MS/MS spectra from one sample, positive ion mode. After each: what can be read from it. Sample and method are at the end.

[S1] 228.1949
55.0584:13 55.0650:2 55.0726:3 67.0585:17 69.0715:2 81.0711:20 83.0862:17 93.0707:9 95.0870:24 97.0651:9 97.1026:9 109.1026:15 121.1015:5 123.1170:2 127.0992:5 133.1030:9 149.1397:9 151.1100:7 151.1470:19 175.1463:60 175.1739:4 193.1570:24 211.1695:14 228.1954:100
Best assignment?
Ion formula C13H26NO2+; adduct and structure open. A better scan would help confirm this. RT = 196 s

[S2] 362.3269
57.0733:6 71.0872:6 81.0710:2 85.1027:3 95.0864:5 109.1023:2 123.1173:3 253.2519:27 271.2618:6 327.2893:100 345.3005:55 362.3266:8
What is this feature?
Likely the lipid MG 17:0 (C20H40O4, [M+NH4]+). RT = 188 s.
Peak formulas, by exact mass: 95.0864 C7H11+; 253.2519 C17H33O+; 327.2893 C20H39O3+ (H2O + NH3 lost); 345.3005 C20H41O4+ (NH3 lost); 362.3266 precursor

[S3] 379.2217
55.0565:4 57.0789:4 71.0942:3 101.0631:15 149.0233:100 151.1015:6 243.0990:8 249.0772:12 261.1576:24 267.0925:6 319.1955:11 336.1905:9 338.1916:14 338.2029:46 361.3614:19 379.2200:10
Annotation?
Tentative composition C20H31N2O5+. RT = 194 s.
Peak formulas, by exact mass: 149.0233 C8H5O3+; 243.0990 C10H15N2O5+; 249.0772 C13H13O5+; 379.2200 precursor

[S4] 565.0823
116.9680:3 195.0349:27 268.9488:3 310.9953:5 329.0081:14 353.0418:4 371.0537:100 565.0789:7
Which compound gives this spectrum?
Tentative formulas, best first: C27H22N2O8PS+ (score 0.13, explains 100%). RT = 180 s

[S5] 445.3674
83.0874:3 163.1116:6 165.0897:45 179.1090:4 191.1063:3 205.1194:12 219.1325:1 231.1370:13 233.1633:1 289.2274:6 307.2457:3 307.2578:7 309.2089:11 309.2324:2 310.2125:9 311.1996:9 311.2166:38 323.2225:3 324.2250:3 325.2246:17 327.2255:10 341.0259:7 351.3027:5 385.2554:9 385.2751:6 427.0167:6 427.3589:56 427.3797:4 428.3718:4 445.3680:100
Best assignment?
Tentative composition C29H49O3+. RT = 189 s

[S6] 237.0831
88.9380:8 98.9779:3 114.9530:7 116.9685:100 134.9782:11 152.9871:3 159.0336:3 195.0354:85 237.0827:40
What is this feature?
Probably not a sample metabolite as such: calcium adduct ion, CaC8H21O3S+. RT = 184 s

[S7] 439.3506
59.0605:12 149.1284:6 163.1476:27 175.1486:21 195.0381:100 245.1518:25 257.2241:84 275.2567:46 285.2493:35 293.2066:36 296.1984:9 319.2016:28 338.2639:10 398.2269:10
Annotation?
Fragments with one fitting formula: 163.1476 C12H19+, 149.1284 C6H17N2O2+, 59.0605 C2H7N2+. RT = 182 s

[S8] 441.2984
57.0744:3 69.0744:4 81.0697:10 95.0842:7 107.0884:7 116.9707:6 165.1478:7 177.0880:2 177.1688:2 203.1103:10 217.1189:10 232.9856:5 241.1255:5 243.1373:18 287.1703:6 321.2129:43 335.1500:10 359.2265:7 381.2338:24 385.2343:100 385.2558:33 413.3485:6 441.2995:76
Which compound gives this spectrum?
Tentatively Maxacalcitol, C=C1C(=CC=C2CCCC3(C)C2CCC3C(C)OCCC(C)(C)O)CC(O)CC1O or a related isomer (C26H42O4, [M+Na]+). RT = 182 s.
Possible structures for C26H42O4 [M+Na]+ (probability): Maxacalcitol, C=C1C(=CC=C2CCCC3(C)C2CCC3C(C)OCCC(C)(C)O)CC(O)CC1O (0.45); something else (0.55)
Peak formulas, by exact mass: 81.0697 C6H9+; 243.1373 C16H19O2+; 385.2343 C22H34NaO4+ (C4H8 lost); 441.2995 precursor

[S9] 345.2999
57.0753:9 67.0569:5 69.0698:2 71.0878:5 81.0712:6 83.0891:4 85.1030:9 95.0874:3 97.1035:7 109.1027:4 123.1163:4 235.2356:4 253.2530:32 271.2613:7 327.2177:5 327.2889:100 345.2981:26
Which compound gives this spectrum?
A weak lead: MG 17:0, C20H40O4, [M+H]+. A better scan would help confirm this. RT = 194 s.
Peak formulas, by exact mass: 253.2530 C17H33O+ (C3H8O3 lost); 327.2889 C20H39O3+ (H2O lost); 345.2981 precursor

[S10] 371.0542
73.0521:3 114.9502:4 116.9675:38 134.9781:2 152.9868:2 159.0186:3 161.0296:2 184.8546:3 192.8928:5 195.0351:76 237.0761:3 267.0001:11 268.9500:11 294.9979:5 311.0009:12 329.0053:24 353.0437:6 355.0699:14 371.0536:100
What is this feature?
Reads as metal adduct ion. RT = 178 s

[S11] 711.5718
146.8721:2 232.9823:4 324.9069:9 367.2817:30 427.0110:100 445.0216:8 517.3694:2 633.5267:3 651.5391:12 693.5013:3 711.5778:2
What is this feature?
Tentative composition C40H80NaO8+. RT = 193 s

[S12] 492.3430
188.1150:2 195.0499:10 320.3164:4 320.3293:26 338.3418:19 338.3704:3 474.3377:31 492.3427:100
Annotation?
Tentative composition C25H51NO6P+. A better scan would help confirm this. RT = 179 s

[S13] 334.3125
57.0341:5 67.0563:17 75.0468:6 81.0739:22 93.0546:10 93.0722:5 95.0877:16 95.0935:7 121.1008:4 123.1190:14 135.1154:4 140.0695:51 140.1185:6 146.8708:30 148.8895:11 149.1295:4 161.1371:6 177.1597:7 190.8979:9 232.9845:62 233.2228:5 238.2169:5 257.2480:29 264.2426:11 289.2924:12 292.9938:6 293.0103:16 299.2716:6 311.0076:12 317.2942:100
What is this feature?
Precursor loses CH3NO to 289.2924. Fragments with one fitting formula: 93.0546 C3H9O3+, 57.0341 C3H5O+. RT = 194 s

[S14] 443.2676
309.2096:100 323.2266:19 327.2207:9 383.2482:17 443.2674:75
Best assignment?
Precursor loses C2H4O2 to 383.2482. Tentative formulas, best first: C20H45O6P2+ (score 0.12, explains 100%). RT = 189 s

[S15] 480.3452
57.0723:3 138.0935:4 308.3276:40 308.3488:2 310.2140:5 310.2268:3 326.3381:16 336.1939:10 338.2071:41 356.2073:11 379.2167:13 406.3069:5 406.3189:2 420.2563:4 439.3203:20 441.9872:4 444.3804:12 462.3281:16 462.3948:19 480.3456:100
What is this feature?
Ion formula C24H51NO6P+; adduct and structure open. A better scan would help confirm this. RT = 192 s

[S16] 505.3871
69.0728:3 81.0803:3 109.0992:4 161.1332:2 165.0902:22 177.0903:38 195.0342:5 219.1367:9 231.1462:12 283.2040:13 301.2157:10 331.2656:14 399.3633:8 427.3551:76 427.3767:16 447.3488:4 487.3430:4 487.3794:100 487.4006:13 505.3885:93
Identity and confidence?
Tentative composition C31H53O5+. A better scan would help confirm this. RT = 179 s

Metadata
Organism listed for the study: Homo sapiens/Rattus norvegicus
Method: QTOF positive mode
Title: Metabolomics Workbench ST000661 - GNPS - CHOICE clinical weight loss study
